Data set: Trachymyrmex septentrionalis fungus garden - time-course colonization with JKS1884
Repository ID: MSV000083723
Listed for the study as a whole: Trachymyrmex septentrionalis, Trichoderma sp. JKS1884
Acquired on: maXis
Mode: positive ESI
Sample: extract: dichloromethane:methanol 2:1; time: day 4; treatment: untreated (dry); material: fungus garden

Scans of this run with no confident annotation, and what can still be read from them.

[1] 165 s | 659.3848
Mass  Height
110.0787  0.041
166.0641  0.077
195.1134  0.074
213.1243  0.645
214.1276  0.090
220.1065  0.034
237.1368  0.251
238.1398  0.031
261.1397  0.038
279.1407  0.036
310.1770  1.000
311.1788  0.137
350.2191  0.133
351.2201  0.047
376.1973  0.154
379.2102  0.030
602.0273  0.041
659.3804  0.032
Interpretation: [M+H]+ of C32H50N8O7; a weak lead is CC(C)CC(NC(=O)C(Cc1cnc[nH]1)NC(=O)C(N)C(C)C)C(=O)N1CCCC1C(=O)N1CCCC1C(=O)N1CCCC1C(=O)O or something close to it. Class: Polypeptides.
Peak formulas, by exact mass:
195.1134 C10H15N2O2+
213.1243 C10H17N2O3+
237.1368 C11H17N4O2+
Ranked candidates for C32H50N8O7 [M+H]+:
CC(C)CC(NC(=O)C(Cc1cnc[nH]1)NC(=O)C(N)C(C)C)C(=O)N1CCCC1C(=O)N1CCCC1C(=O)N1CCCC1C(=O)O 34%
CCC(C)C(NC(=O)C(Cc1cnc[nH]1)NC(=O)C(N)C(C)C)C(=O)N1CCCC1C(=O)N1CCCC1C(=O)N1CCCC1C(=O)O (in silico) 5%
none of these 61%

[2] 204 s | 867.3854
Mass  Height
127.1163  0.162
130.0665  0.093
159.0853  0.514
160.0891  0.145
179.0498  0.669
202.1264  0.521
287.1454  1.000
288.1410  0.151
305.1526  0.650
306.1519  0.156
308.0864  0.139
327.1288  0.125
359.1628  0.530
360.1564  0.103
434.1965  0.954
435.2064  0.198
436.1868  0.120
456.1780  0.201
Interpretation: Ion formula probably C36H63N6O14S2+. Another ion of the same compound would help confirm this.
Peak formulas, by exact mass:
130.0665 C9H8N+
159.0853 C8H15OS+
202.1264 C10H20NOS+

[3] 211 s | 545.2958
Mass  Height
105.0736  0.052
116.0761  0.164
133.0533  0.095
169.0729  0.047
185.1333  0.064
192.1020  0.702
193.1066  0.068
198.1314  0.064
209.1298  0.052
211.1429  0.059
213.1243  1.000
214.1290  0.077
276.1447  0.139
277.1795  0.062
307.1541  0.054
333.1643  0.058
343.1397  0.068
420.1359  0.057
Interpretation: Ion formula probably C28H41N4O7+.
Peak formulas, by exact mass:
169.0729 C6H9N4O2+
185.1333 C14H17+
192.1020 C11H14NO2+
209.1298 C11H17N2O2+
213.1243 C10H17N2O3+
276.1447 C12H22NO6+

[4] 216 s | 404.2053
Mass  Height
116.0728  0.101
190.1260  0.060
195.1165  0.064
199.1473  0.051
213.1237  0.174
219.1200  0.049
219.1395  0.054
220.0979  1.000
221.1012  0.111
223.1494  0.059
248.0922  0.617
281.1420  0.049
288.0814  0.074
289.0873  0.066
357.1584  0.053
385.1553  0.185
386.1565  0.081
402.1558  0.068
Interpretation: Ion formula probably C22H30NO6+.
Peak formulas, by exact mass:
195.1165 C15H15+
219.1395 C14H19O2+
220.0979 C12H14NO3+
223.1494 C17H19+
248.0922 C13H14NO4+

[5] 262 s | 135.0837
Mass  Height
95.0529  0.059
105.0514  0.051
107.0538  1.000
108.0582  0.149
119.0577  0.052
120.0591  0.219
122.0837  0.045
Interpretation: Losses from the precursor: C2H4 to 107.0538. Formula candidates: C6H15OS+ (36% of fragment height). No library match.
